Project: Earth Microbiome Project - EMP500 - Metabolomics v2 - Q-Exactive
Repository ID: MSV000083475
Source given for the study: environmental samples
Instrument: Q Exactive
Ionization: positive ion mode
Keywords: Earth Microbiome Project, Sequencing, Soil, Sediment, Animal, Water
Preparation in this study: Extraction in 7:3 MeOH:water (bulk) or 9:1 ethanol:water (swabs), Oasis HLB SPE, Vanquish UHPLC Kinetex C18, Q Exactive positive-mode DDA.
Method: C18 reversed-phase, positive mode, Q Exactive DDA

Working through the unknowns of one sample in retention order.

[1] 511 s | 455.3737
97.101 100 C7H13+
455.374 79 C27H51O5+ precursor
125.096 72 C8H13O+
57.070 62 C4H9+
55.055 61 C4H7+
83.086 60 C6H11+
71.086 55 C5H11+
95.085 50 C7H11+
81.070 46 C6H9+
79.054 37 C6H7+
107.085 33 C8H11+
85.101 32 C6H13+
67.055 29 C5H7+
69.070 26 C5H9+
Best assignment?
Best ion formula, uncertain: C27H51O5+. Class: Glycerolipids.

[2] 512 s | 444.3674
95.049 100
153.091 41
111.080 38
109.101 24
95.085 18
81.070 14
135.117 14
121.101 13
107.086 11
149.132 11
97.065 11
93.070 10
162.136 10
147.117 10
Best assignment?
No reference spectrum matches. Ranked ion formulas (unconfirmed): C25H50NO5+ 0.79. If C25H50NO5+: assigned ions: 153.091 C9H13O2+, 149.132 C11H17+, 147.117 C11H15+, 135.117 C10H15+, 121.101 C9H13+, 111.080 C7H11O+, 109.101 C8H13+, 107.086 C8H11+, 97.065 C6H9O+, 95.085 C7H11+, 95.049 C6H7O+, 93.070 C7H9+, 81.070 C6H9+.

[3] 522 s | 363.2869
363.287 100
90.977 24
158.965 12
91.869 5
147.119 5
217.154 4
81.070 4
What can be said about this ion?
Composition C21H40NaO3+; not identified further. Another ion of the same compound would help confirm this.

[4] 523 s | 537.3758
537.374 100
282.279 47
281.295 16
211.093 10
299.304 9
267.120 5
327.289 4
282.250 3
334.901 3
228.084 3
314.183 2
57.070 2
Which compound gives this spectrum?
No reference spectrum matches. Formula: undetermined.

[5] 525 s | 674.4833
227.128 100 C12H19O4+
213.112 91 C11H17O4+
83.086 76 C6H11+
125.096 67 C8H13O+
189.112 57 C9H17O4+
383.207 52
175.096 49 C8H15O4+
97.101 42 C7H13+
401.218 38 C20H33O8+
111.080 33 C7H11O+
469.351 25 C27H49O6+
483.368 23 C28H51O6+
55.055 22 C4H7+
95.085 21 C7H11+
Which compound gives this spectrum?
Best ion formula, uncertain: C36H68NO10+.

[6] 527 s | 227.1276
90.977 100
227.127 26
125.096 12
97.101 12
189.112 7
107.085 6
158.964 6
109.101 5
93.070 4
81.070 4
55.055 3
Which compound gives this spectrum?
Composition C12H19O4+; not identified further. A better scan would help confirm this. Much of the strong signal is not assigned to this ion.

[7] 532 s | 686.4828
123.080 100 C8H11O+
227.128 98 C12H19O4+
413.216 59 C21H33O8+
95.086 42 C7H11+
189.112 38 C9H17O4+
481.351 32 C28H49O6+
81.070 30 C6H9+
125.096 29 C8H13O+
187.096 28 C9H15O4+
97.101 25 C7H13+
141.091 24 C8H13O2+
79.054 23 C6H7+
153.091 18 C9H13O2+
151.075 13 C9H11O2+
Identity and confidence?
Best ion formula, uncertain: C37H68NO10+.

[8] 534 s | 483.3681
483.367 100 C28H51O6+ precursor
97.101 86 C7H13+
125.096 85 C8H13O+
189.112 55 C9H17O4+
83.086 41 C6H11+
71.086 37 C5H11+
95.085 34 C7H11+
57.070 30 C4H9+
81.070 30 C6H9+
85.101 28 C6H13+
55.055 23 C4H7+
107.085 23 C8H11+
227.127 18 C12H19O4+
109.101 14 C8H13+
Which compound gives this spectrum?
Best ion formula, uncertain: C28H51O6+. Another ion of the same compound would help confirm this.
